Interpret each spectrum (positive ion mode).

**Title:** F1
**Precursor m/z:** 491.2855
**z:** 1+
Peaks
70.0655 <100> <C4H8N+>
229.1549 <99> <C11H21N2O3+>
263.1393 <38> <C14H19N2O3+>
136.0758 <18> <C8H10NO+>
72.0811 <9> <C4H10N+>
235.1443 <9> <C13H19N2O2+>
201.1236 <4>
229.1180 <2>
183.1492 <2>
213.1234 <2>
$$$$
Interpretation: Best ion formula, uncertain: C25H39N4O6+. (p = 0.89). tR 297 s.

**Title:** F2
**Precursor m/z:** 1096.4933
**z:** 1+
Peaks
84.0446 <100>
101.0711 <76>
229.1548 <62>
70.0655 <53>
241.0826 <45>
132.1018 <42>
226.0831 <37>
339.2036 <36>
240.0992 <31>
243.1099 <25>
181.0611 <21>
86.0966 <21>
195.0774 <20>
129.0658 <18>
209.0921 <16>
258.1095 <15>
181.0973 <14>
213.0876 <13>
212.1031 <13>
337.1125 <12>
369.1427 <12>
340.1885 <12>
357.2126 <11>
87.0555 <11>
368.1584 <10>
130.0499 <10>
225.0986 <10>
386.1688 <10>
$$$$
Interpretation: Fragments with one fitting formula: 132.1018 C6H14NO2+, 130.0499 C5H8NO3+, 129.0658 C5H9N2O2+, 101.0711 C4H9N2O+, 87.0555 C3H7N2O+, 86.0966 C5H12N+, 84.0446 C4H6NO+, 70.0655 C4H8N+. Possible markers: 86.0966 (leucine or isoleucine immonium), 84.0446 (glutamate or glutamine fragment), 70.0655 (proline immonium). tR 299 s.

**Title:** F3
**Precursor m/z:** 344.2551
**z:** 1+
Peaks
86.0966 <100> <C5H12N+>
185.1651 <56> <C10H21N2O+ (loss of C7H13NO3)>
72.0811 <32> <C4H10N+>
213.1600 <25> <C11H21N2O2+ (loss of C6H13NO2)>
132.1020 <19> <C6H14NO2+>
199.1806 <7> <C11H23N2O+ (loss of C6H11NO3)>
70.0655 <6> <C4H8N+>
140.0707 <6> <C7H10NO2+>
231.1710 <5> <C11H23N2O3+ (loss of C6H11NO)>
74.0604 <3>
227.1756 <3>
245.1864 <3>
185.0926 <3>
213.0876 <2>
$$$$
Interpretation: [M+H]+ of C17H33N3O4; a weak lead is Val-Leu-Ile, CCC(C)C(NC(=O)C(CC(C)C)NC(=O)C(N)C(C)C)C(=O)O or something close to it. Class: Polypeptides. (p = 0.52). tR 299 s.
Possible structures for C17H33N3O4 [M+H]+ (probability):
  Val-Ile-Ile, CCC(C)C(NC(=O)C(NC(=O)C(N)C(C)C)C(C)CC)C(=O)O: 6%
  Val-Ile-Leu, CCC(C)C(NC(=O)C(N)C(C)C)C(=O)NC(CC(C)C)C(=O)O: 4%
  Val-Leu-Ile, CCC(C)C(NC(=O)C(CC(C)C)NC(=O)C(N)C(C)C)C(=O)O: 3%
  none of these: 87%

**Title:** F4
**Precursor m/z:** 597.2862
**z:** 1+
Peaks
229.1551 <100> <C11H21N2O3+>
70.0655 <71> <C4H8N+>
101.0710 <20> <C4H9N2O+>
84.0446 <18> <C4H6NO+>
86.0965 <11> <C5H12N+>
183.1498 <9> <C10H19N2O+>
241.0817 <8> <C10H13N2O5+>
132.1021 <6> <C6H14NO2+>
369.1408 <6> <C15H21N4O7+>
86.0602 <5> <C4H8NO+>
195.0767 <5> <C9H11N2O3+>
72.0812 <4> <C4H10N+>
213.0881 <4>
181.0968 <3>
130.0498 <2>
171.0768 <2>
209.0927 <2>
$$$$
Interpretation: Likely formula C26H40N6O10 ([M+H]+, ion C26H41N6O10+). (p = 0.82). tR 300 s.

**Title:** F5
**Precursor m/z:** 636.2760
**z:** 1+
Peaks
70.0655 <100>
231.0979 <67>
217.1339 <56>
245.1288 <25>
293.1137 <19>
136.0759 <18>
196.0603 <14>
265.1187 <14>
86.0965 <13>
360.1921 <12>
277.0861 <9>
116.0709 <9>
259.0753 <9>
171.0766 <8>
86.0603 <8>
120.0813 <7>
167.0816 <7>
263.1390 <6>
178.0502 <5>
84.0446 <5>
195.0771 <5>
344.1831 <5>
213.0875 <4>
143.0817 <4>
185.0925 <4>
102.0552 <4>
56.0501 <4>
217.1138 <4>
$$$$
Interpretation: Fragments with one fitting formula: 171.0766 C7H11N2O3+, 167.0816 C8H11N2O2+, 136.0759 C8H10NO+, 120.0813 C8H10N+, 116.0709 C5H10NO2+, 86.0965 C5H12N+, 86.0603 C4H8NO+, 84.0446 C4H6NO+, 70.0655 C4H8N+. Possible markers: 136.0759 (tyrosine immonium), 70.0655 (proline immonium). tR 300 s.

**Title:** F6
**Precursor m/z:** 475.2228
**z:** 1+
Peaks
70.0656 <100> <C4H8N+>
230.1584 <83> <C12H24NOS+>
229.1551 <74> <C11H21N2O3+>
71.0689 <20>
171.0766 <16> <C7H11N2O3+>
172.0802 <8> <C8H14NOS+>
219.0802 <8>
56.0501 <6> <C3H6N+>
220.0831 <4>
183.1496 <3>
86.0966 <3>
184.1528 <3>
153.0661 <3>
104.0529 <2>
247.0753 <2>
$$$$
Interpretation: The ion is C20H35N4O7S+. A better scan would help confirm this. (p = 0.95). tR 301 s.

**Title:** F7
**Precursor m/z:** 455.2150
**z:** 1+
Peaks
229.1186 <100> <C10H17N2O4+>
70.0656 <86> <C4H8N+>
183.1131 <82> <C9H15N2O2+>
102.0551 <77> <C4H8NO2+>
181.0974 <52> <C9H13N2O2+>
209.0923 <39> <C10H13N2O3+>
84.0446 <37> <C4H6NO+>
72.0812 <32> <C4H10N+>
118.0863 <24> <C5H12NO2+>
86.0966 <19> <C5H12N+>
338.1352 <19> <C15H20N3O6+ (loss of C5H11NO2)>
243.1342 <11> <C11H19N2O4+>
247.1292 <10> <C10H19N2O5+>
215.1395 <7> <C10H19N2O3+>
211.1078 <6> <C10H15N2O3+>
155.1180 <5> <C8H15N2O+>
310.1396 <3>
191.0815 <3>
201.1233 <3>
356.2191 <3>
120.0810 <3>
207.0998 <2>
91.8889 <2>
$$$$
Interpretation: Likely formula C20H30N4O8 ([M+H]+, ion C20H31N4O8+). Class: Polypeptides. (p = 0.87). tR 301 s.
Possible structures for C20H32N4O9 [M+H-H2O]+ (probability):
  CC(C)C(NC(=O)C(CCC(=O)O)NC(=O)C1CCCN1C(=O)C(N)CCC(=O)O)C(=O)O (in silico): 10%
  none of these: 90%

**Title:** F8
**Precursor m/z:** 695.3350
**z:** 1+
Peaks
70.0655 <100> <C4H8N+>
165.1023 <22> <C9H13N2O+>
436.1841 <19> <C19H26N5O7+>
86.0967 <17> <C5H12N+>
171.0765 <13> <C7H11N2O3+>
147.0764 <13> <C5H11N2O3+>
333.1566 <12>
408.1913 <11> <C23H26N3O4+>
266.1130 <11> <C12H16N3O4+>
86.0604 <10> <C4H8NO+>
379.1633 <10> <C18H19N8O2+>
130.0501 <8> <C5H8NO3+>
244.1296 <8> <C10H18N3O4+>
268.1292 <7> <C12H18N3O4+>
260.1607 <6> <C11H22N3O4+>
414.1990 <5>
187.1074 <4> <C8H15N2O3+>
84.0449 <4> <C4H6NO+>
169.0974 <4>
211.1085 <4>
155.0820 <4>
430.2274 <4>
143.0821 <3>
129.1024 <3>
256.1650 <3>
127.0867 <3>
226.1194 <3>
250.1178 <3>
$$$$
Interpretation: Best ion formula, uncertain: C30H47N8O11+. (p = 0.72). tR 303 s.

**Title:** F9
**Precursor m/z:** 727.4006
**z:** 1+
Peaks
284.1244 <100> <C12H18N3O5+>
155.0817 <75> <C7H11N2O2+>
70.0655 <73> <C4H8N+>
514.2876 <26> <C23H40N5O8+>
186.1239 <25> <C8H16N3O2+>
86.0966 <23> <C5H12N+>
397.2085 <23>
72.0811 <18> <C4H10N+>
127.0866 <17> <C6H11N2O+>
369.2141 <14>
256.1295 <13> <C11H18N3O4+>
102.0551 <9> <C4H8NO2+>
197.1293 <8> <C10H17N2O2+>
141.1022 <7> <C7H13N2O+>
169.0970 <7> <C8H13N2O2+>
215.1401 <6> <C10H19N2O3+>
231.1701 <6> <C11H23N2O3+>
118.0863 <6> <C5H12NO2+>
214.1188 <6> <C9H16N3O3+>
187.0715 <5> <C7H11N2O4+>
300.1556 <5> <C13H22N3O5+>
243.1348 <4>
84.0444 <4>
$$$$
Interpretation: Best ion formula, uncertain: C32H55N8O11+. (p = 0.64). tR 307 s.

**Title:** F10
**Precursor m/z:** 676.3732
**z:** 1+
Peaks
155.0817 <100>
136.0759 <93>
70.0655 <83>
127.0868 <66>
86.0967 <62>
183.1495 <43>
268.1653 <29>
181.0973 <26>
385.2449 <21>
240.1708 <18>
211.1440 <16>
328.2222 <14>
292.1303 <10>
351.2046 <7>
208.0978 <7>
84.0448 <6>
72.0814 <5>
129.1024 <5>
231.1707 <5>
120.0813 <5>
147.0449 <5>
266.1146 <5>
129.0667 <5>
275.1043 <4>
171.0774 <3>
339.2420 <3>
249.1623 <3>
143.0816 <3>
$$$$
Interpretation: Fragments with one fitting formula: 155.0817 C7H11N2O2+, 136.0759 C8H10NO+, 129.1024 C6H13N2O+, 127.0868 C6H11N2O+, 120.0813 C8H10N+, 86.0967 C5H12N+, 84.0448 C4H6NO+, 72.0814 C4H10N+, 70.0655 C4H8N+. Possible markers: 136.0759 (tyrosine immonium), 86.0967 (leucine or isoleucine immonium), 70.0655 (proline immonium). tR 309 s.

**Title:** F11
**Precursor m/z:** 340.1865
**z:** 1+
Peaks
70.0655 <100> <C4H8N+>
86.0966 <89> <C5H12N+>
181.0973 <80> <C9H13N2O2+ (loss of C7H13NO3)>
132.1021 <74> <C6H14NO2+>
209.0923 <56> <C10H13N2O3+ (loss of C6H13NO2)>
84.0446 <18> <C4H6NO+>
229.1546 <6> <C11H21N2O3+ (loss of C5H5NO2)>
322.1781 <2>
69.0703 <2>
$$$$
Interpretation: [M+H]+ of C16H25N3O5; a weak lead is CCC(C)C(NC(=O)C1CCC(=O)N1)C(=O)N1CCCC1C(=O)O or something close to it. (p = 0.51). tR 311 s.
Possible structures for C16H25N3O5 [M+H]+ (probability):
  CCC(C)C(NC(=O)C1CCC(=O)N1)C(=O)N1CCCC1C(=O)O: 6%
  CC(C)CC(NC(=O)C1CCCN1C(=O)C1CCC(=O)N1)C(=O)O (in silico): 3%
  CCC(C)C(NC(=O)C1CCCN1C(=O)C1CCC(=O)N1)C(=O)O (in silico): 3%
  none of these: 88%

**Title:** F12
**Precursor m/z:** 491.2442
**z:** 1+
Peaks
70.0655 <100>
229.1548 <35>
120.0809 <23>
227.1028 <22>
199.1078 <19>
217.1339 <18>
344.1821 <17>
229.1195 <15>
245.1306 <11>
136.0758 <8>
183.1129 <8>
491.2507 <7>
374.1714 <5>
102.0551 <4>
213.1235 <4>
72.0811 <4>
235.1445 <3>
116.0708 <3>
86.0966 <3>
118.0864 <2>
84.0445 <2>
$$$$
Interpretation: Fragments with one fitting formula: 136.0758 C8H10NO+, 120.0809 C8H10N+, 70.0655 C4H8N+. Possible markers: 120.0809 (phenylalanine immonium), 70.0655 (proline immonium). tR 312 s.

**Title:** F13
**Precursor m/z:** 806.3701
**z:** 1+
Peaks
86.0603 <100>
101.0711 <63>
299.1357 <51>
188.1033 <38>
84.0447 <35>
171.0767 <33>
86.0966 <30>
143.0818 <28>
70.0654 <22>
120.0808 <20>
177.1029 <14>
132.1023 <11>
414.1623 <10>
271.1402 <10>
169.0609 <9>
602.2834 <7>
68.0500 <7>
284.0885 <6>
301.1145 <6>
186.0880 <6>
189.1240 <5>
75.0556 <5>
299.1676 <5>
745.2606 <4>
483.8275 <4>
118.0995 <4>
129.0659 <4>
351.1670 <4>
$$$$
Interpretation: Fragments with one fitting formula: 171.0767 C7H11N2O3+, 169.0609 C7H9N2O3+, 143.0818 C6H11N2O2+, 132.1023 C6H14NO2+, 120.0808 C8H10N+, 101.0711 C4H9N2O+, 86.0966 C5H12N+, 86.0603 C4H8NO+, 84.0447 C4H6NO+, 75.0556 C2H7N2O+, 70.0654 C4H8N+, 68.0500 C4H6N+. Possible markers: 120.0808 (phenylalanine immonium), 86.0966 (leucine or isoleucine immonium), 84.0447 (glutamate or glutamine fragment). tR 314 s.

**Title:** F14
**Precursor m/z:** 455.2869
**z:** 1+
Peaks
86.0966 <100> <C5H12N+>
243.1342 <96> <C11H19N2O4+>
215.1393 <48> <C10H19N2O3+>
70.0655 <25> <C4H8N+>
356.2180 <15> <C17H30N3O5+ (loss of C5H9NO)>
185.1651 <9> <C10H21N2O+>
72.0812 <8> <C4H10N+>
102.0551 <8> <C4H8NO2+>
84.0446 <4> <C4H6NO+>
197.1286 <3>
116.0707 <3>
213.1605 <3>
69.0704 <3>
243.1597 <2>
243.1083 <2>
120.0808 <2>
231.0983 <2>
$$$$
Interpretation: Likely formula C22H38N4O6 ([M+H]+, ion C22H39N4O6+). Class: Carboxylic acids and derivatives. (p = 0.81). tR 314 s.
Possible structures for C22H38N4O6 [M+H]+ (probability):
  CCC(C)C1NC(=O)C(CCC(=O)O)NC(=O)C(C(C)CC)NC(=O)C(C(C)C)NC1=O (in silico): 5%
  CCC(C)C1NC(=O)C(CCC(=O)O)NC(=O)C(C(C)C)NC(=O)C(C(C)CC)NC1=O (in silico): 3%
  CCC(C)C1NC(=O)C(CCC(=O)O)NC(=O)C(CC(C)C)NC(=O)C(C(C)C)NC1=O (in silico): 3%
  none of these: 89%

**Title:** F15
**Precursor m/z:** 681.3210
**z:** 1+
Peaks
70.0655 <100> <C4H8N+>
326.2075 <38> <C16H28N3O4+>
229.1552 <28> <C11H21N2O3+>
72.0813 <19> <C4H10N+>
86.0966 <19> <C5H12N+>
86.0601 <14> <C4H8NO+>
409.2202 <13>
183.1506 <11>
120.0809 <10> <C8H10N+>
244.1321 <9>
129.1025 <8> <C6H13N2O+>
52.9077 <5>
$$$$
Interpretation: [M+Na]+ of C32H46N6O9; a weak lead is CC(NC(=O)C(N)C(C)C)C(=O)N1CCCC1C(=O)NC(Cc1ccccc1)C(=O)N1CCCC1C(=O)NC(CCC(=O)O)C(=O)O or something close to it. Class: Carboxylic acids and derivatives. Another ion of the same compound would help confirm this. (p = 0.60). tR 315 s.

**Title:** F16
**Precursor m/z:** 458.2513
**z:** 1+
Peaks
430.2568 <100> <C21H32N7O3+ (loss of CO)>
70.0655 <91> <C4H8N+>
458.2516 <81> <C22H32N7O4+ (precursor)>
169.1086 <54> <C7H13N4O+>
112.0871 <40> <C5H10N3+>
197.1035 <36> <C8H13N4O2+>
157.1087 <25> <C6H13N4O+>
155.0818 <20> <C7H11N2O2+>
127.0867 <16> <C6H11N2O+>
413.2301 <14> <C21H29N6O3+ (loss of CH3NO)>
86.0966 <14> <C5H12N+>
140.0818 <11> <C6H10N3O+>
72.0811 <10> <C4H10N+>
154.0975 <10> <C7H12N3O+>
311.1825 <10> <C13H23N6O3+ (loss of C9H9NO)>
217.1344 <10> <C13H17N2O+>
115.0866 <9> <C5H11N2O+>
60.0561 <8>
214.1308 <8> <C8H16N5O2+>
136.0760 <6> <C8H10NO+>
120.0810 <5> <C8H10N+>
152.0822 <4>
116.0707 <3>
50.9170 <3>
295.1875 <3>
139.0981 <3>
310.1991 <3>
228.1339 <3>
$$$$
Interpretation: Best ion formula, uncertain: C22H32N7O4+. Class: Carboxylic acids and derivatives. (p = 0.80). tR 317 s.
Possible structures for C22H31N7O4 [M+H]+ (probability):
  N=C(N)NCCCC1NC(=O)CNC(=O)C2CCCN2C(=O)C(Cc2ccccc2)NC1=O (in silico): 8%
  N=C(N)NCCCC1NC(=O)C(Cc2ccccc2)NC(=O)C2CCCN2C(=O)CNC1=O (in silico): 4%
  none of these: 88%

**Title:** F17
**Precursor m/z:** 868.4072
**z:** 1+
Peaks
70.0656 <100> <C4H8N+>
324.1556 <44> <C15H22N3O5+>
195.1131 <33> <C10H15N2O2+>
227.1030 <32> <C10H15N2O4+>
296.1245 <24> <C13H18N3O5+>
296.1611 <18>
86.0965 <14> <C5H12N+>
199.1086 <12> <C9H15N2O3+>
278.1149 <10> <C14H12N7+>
102.0551 <10> <C4H8NO2+>
216.0982 <9> <C8H14N3O4+>
217.0822 <8> <C8H13N2O5+>
329.1815 <6>
250.1197 <6> <C12H16N3O3+>
126.0548 <5> <C6H8NO2+>
98.0603 <5> <C5H8NO+>
340.1876 <4>
87.0554 <4> <C3H7N2O+>
409.2462 <4>
522.2208 <4>
197.1287 <4>
167.1181 <4>
130.0501 <4>
213.0871 <3>
437.2397 <3>
228.1342 <3>
347.1939 <3>
215.1381 <3>
$$$$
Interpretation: Likely formula C37H57N9O15 ([M+H]+, ion C37H58N9O15+). Class: Polypeptides. (p = 0.87). tR 317 s.

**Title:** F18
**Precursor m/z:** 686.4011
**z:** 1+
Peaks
70.0655 <100> <C4H8N+>
169.1086 <39> <C7H13N4O+>
112.0871 <29> <C5H10N3+>
229.1549 <28> <C11H21N2O3+>
155.0816 <17> <C7H11N2O2+>
197.1038 <16> <C8H13N4O2+>
86.0966 <14> <C5H12N+>
230.1140 <13> <C9H16N3O4+>
157.1085 <12> <C6H13N4O+>
127.0867 <11> <C6H11N2O+>
231.1174 <7> <C18H15+>
243.1327 <5>
217.1339 <5> <C13H17N2O+>
72.0812 <5> <C4H10N+>
244.1363 <5>
140.0819 <5> <C6H10N3O+>
120.0809 <4> <C8H10N+>
115.0867 <4> <C5H11N2O+>
232.1187 <4>
154.0977 <4> <C7H12N3O+>
98.0603 <3>
686.3921 <3> <C33H52N9O7+ (precursor)>
214.1307 <3>
91.8899 <3>
60.0562 <3>
215.1381 <3>
87.1000 <2>
113.0714 <2>
$$$$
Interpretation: Best ion formula, uncertain: C33H52N9O7+. (p = 0.76). tR 318 s.

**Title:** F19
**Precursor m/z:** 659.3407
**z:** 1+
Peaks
245.1127 <100> <C10H17N2O5+>
70.0655 <93> <C4H8N+>
217.1338 <30> <C13H17N2O+>
268.1658 <6> <C13H22N3O3+>
120.0809 <5> <C8H10N+>
72.0811 <5> <C4H10N+>
171.1130 <4> <C8H15N2O2+>
489.2350 <4>
143.1179 <4>
387.2391 <3>
148.0608 <3>
169.0975 <2>
273.1598 <2>
$$$$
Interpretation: Likely CC(NC(=O)C(N)C(C)C)C(=O)N1CCCC1C(=O)NC(Cc1ccccc1)C(=O)N1CCCC1C(=O)NC(CCC(=O)O)C(=O)O or a close isomer (C32H46N6O9, [M+H]+). Class: Carboxylic acids and derivatives. (p = 0.74). tR 319 s.
Possible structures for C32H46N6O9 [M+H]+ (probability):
  CC(NC(=O)C(N)C(C)C)C(=O)N1CCCC1C(=O)NC(Cc1ccccc1)C(=O)N1CCCC1C(=O)NC(CCC(=O)O)C(=O)O: 74%
  none of these: 26%

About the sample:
Source: Bacteroides thetaiotaomicron
Instrument: Q Exactive
Preparation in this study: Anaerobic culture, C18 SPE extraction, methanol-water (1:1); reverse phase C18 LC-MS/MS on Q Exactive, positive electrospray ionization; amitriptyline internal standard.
Sample: method: C18 reverse phase, positive mode, Q Exactive; strain: VPI-5482; time: 0 h; treatment: no food extract (control); extract: C18 SPE, methanol-water (1:1); medium: PSB
Data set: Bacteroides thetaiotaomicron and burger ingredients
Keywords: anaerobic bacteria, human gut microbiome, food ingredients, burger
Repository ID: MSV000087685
